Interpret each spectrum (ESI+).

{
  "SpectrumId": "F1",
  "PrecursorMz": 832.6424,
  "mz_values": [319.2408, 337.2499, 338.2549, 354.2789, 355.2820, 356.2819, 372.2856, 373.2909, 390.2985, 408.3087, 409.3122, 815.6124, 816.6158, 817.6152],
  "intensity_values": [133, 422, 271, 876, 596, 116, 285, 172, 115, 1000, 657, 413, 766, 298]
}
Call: Ion formula probably C48H86N3O8+. This ion alone may not settle the call. (p = 0.87). Observed at 14.4 min.
Assigned peaks: 815.6124 C48H83N2O8+; 355.2820 C21H39O4+; 354.2789 C24H36NO+; 319.2408 C24H31+

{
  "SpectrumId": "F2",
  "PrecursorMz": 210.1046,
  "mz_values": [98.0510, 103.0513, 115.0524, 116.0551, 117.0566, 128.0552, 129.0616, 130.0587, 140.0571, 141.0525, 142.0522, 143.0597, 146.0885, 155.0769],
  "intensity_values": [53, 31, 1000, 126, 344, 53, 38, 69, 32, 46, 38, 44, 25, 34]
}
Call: Tentative formulas, best first: C10H13FN3O+ (53% of fragment height); C12H17ClN+ (43% of fragment height); C13H12N3+ (45% of fragment height). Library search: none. Observed at 14.5 min.

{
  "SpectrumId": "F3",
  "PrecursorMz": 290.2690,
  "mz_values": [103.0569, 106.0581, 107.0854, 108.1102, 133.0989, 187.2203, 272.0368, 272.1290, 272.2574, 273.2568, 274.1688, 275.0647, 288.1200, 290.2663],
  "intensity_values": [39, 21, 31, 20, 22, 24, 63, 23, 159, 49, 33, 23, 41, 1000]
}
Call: Precursor loses H2O to 272.2574. No confident formula. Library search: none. Observed at 14.5 min.

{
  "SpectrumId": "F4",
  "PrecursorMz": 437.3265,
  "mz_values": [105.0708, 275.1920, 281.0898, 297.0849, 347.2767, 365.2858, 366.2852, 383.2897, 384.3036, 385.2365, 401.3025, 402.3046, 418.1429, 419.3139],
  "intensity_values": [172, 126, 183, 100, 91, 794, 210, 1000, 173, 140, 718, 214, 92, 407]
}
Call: Ion C26H45O5+, likely [M+H]+ of C26H44O5; structure open. (p = 0.78). Observed at 14.6 min.
Assigned peaks: 419.3139 C26H43O4+; 401.3025 C26H41O3+; 383.2897 C26H39O2+; 365.2858 C26H37O+; 347.2767 C19H39O5+; 105.0708 C8H9+
Ranked candidates for C26H44O5 [M+H]+: CC(CCCCC(=O)O)C1CCC2C3C(O)C(O)C4CC(O)CCC4(C)C3CCC12C 0.19; CCC1C(O)C2C3CCC(C(C)CCC(=O)O)C3(C)CC(O)C2C2(C)CCC(O)CC12 0.11; CC(CC(C)C1CCC2C3C(O)C(C)C4CC(O)CCC4(C)C3CC(O)C12C)C(=O)O 0.07; CCC1C(O)C2C(CC(O)C3(C)C(C(C)CCC(=O)O)CCC23)C2(C)CCC(O)CC12 0.07; CCOC(=O)CCC(C)C1CCC2C3C(O)C(O)C4CC(O)CCC4(C)C3CCC12C 0.04; not listed 0.52

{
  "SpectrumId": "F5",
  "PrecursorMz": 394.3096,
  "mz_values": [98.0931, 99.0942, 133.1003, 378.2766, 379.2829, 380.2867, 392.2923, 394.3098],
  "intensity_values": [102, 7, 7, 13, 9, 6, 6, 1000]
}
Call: Ion C27H40NO+, likely [M+H]+ of C27H39NO; structure open. Observed at 14.8 min.

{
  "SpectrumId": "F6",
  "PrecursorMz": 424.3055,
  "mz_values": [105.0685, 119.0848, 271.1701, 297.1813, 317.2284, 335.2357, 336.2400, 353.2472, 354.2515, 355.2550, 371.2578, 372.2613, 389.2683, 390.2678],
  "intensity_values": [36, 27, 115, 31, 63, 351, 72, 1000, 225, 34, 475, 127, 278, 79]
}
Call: [M+NH4]+ of C24H38O5; best candidate, uncertain: 7-Ketodeoxycholic acid, CC(CCC(=O)O)C1CCC2C3C(=O)CC4CC(O)CCC4(C)C3CC(O)C12C. (p = 0.63). Observed at 15.0 min.
Assigned peaks: 389.2683 C24H37O4+; 371.2578 C24H35O3+; 353.2472 C24H33O2+; 335.2357 C24H31O+; 317.2284 C17H33O5+
Ranked candidates for C24H38O5 [M+NH4]+: 7-Ketodeoxycholic acid, CC(CCC(=O)O)C1CCC2C3C(=O)CC4CC(O)CCC4(C)C3CC(O)C12C 0.63; not listed 0.37

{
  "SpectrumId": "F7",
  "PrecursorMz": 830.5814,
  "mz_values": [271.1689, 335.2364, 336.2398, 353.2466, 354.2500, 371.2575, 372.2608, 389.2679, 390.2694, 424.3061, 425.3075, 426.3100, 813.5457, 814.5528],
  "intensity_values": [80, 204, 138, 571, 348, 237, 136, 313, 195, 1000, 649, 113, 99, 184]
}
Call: Ion formula probably C48H80NO10+. This ion alone may not settle the call. (p = 0.67). Observed at 15.0 min.
Assigned peaks: 813.5457 C48H77O10+; 424.3061 C24H42NO5+; 389.2679 C24H37O4+; 371.2575 C24H35O3+; 354.2500 C16H36NO7+; 353.2466 C24H33O2+; 336.2398 C16H34NO6+; 335.2364 C24H31O+; 271.1689 C18H23O2+

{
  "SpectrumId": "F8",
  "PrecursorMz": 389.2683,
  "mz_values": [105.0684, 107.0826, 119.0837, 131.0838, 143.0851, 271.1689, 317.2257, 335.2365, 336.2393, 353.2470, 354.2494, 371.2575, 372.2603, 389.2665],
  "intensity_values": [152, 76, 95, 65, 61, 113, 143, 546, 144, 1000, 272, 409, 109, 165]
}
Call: Ion C24H37O4+, likely [M+H]+ of C24H36O4; structure open. Likely class: Steroids and steroid derivatives. (p = 0.79). Observed at 15.0 min.
Assigned peaks: 389.2665 C24H37O4+ precursor; 371.2575 C24H35O3+; 353.2470 C24H33O2+; 335.2365 C24H31O+; 317.2257 C24H29+; 271.1689 C18H23O2+; 143.0851 C11H11+; 131.0838 C10H11+; 119.0837 C9H11+; 105.0684 C8H9+

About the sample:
Species: Streptomyces fradiae
Mass spectrometer: micrOTOF-Q II
Study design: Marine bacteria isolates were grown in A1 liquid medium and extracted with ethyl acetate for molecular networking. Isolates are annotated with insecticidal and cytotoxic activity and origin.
Medium: A1 liquid medium
Method: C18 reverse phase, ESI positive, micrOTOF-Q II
Insecticidal activity class: A
Extract: ethyl acetate
Material: bacterial culture extract
Project: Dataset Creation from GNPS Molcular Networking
Tags: Marine, Bacteria
